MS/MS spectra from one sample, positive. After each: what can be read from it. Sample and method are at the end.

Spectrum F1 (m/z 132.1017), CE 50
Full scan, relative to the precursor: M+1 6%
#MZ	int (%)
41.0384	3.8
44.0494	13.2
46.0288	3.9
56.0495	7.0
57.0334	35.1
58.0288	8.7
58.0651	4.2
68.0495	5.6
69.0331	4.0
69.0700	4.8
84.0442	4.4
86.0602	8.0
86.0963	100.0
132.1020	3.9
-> Likely Leucine, CC(C)CC(N)C(=O)O or a close isomer (C6H13NO2, [M+H]+). Class: Carboxylic acids and derivatives. RT 8.4 min.
Peaks: 44.0494 = C2H6N+ (loss of C4H8O2); 56.0495 = C3H6N+ (loss of C3H8O2); 57.0334 = C3H5O+ (loss of C3H9NO); 58.0288 = C2H4NO+ (loss of C4H10O); 58.0651 = C3H8N+ (loss of C3H6O2); 68.0495 = C4H6N+ (loss of C2H8O2); 69.0700 = C5H9+ (loss of CH5NO2); 84.0442 = C4H6NO+ (loss of C2H8O); 86.0602 = C4H8NO+ (loss of C2H6O); 86.0963 = C5H12N+ (loss of CH2O2); 132.1020 = precursor
Ranked candidates for C6H13NO2 [M+H]+: Leucine, CC(C)CC(N)C(=O)O (0.83); other (0.17)

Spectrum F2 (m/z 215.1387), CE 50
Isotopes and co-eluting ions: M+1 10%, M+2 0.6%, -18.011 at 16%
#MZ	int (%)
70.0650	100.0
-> Likely H-Pro-Val-OH, CC(C)C(NC(=O)C1CCCN1)C(=O)O or a close isomer (C10H18N2O3, [M+H]+). Class: Carboxylic acids and derivatives. RT 8.4 min.
Peaks: 70.0650 = C4H8N+
Ranked candidates for C10H18N2O3 [M+H]+: H-Pro-Val-OH, CC(C)C(NC(=O)C1CCCN1)C(=O)O (0.77); other (0.23)

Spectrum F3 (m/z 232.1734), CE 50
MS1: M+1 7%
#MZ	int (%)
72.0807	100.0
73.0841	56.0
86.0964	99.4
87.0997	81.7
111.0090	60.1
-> [M+H]+ of C11H22N2O3; a weak lead is ValylIsoleucine, CCC(C)C(NC(=O)C(N)C(C)C)C(=O)O or something close to it. Class: Carboxylic acids and derivatives. What was isolated is the M+1 isotope of that ion. RT 8.4 min.

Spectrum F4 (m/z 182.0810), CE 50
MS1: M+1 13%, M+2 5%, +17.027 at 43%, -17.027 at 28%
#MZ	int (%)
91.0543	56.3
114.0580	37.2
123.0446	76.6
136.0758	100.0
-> C9H12NO3+; most likely C9H11NO3 as [M+H]+. No structure assigned. RT 8.4 min.
Peaks: 91.0543 = C7H7+ (loss of C2H5NO3); 123.0446 = C7H7O2+ (loss of C2H5NO); 136.0758 = C8H10NO+ (loss of CH2O2)
Ranked candidates for C9H11NO3 [M+H]+: 3-Hydroxyphenylalanine, NC(Cc1cccc(O)c1)C(=O)O (0.26); Tyrosine, NC(Cc1ccc(O)cc1)C(=O)O (0.24); o-Tyrosine, NC(Cc1ccccc1O)C(=O)O (0.03); other (0.47)

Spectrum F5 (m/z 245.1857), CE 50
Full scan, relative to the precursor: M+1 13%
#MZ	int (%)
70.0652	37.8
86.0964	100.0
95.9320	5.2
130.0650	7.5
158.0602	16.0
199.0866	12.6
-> Ion formula probably C12H25N2O3+. Class: Carboxylic acids and derivatives. RT 8.3 min.
Peaks: 70.0652 = C4H8N+; 86.0964 = C5H12N+; 130.0650 = C9H8N+

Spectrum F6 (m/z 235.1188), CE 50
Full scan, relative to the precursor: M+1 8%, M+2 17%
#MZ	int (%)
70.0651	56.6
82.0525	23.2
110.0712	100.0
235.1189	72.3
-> Likely Cyclo(his-pro), O=C1C(Cc2cnc[nH]2)N=C(O)C2CCCN12 (C11H14N4O2, [M+H]+). Class: Carboxylic acids and derivatives. RT 8.4 min.
Peaks: 70.0651 = C4H8N+ pyrrolinium (proline/pyrrolidine immonium); 110.0712 = C5H8N3+ histidine immonium; 235.1189 = precursor
Ranked candidates for C11H14N4O2 [M+H]+: Cyclo(his-pro), O=C1C(Cc2cnc[nH]2)N=C(O)C2CCCN12 (0.85); other (0.15)

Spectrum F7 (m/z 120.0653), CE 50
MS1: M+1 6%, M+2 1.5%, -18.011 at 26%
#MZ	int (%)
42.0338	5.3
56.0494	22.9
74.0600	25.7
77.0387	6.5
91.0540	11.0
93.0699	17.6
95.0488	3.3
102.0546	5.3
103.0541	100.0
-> The ion is C4H10NO3+. RT 8.4 min.

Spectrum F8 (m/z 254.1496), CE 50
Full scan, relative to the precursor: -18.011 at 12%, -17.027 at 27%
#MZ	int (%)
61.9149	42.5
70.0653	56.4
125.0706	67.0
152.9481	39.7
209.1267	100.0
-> The ion is C12H20N3O3+. Another ion of the same compound would help confirm this. RT 8.4 min.

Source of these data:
Organism: Escherichia coli
Instrument: Thermo Orbitrap Exploris 240
Strain: clinical isolate
Time: 4 h
Dose: 4x MIC
Material: culture supernatant
Title: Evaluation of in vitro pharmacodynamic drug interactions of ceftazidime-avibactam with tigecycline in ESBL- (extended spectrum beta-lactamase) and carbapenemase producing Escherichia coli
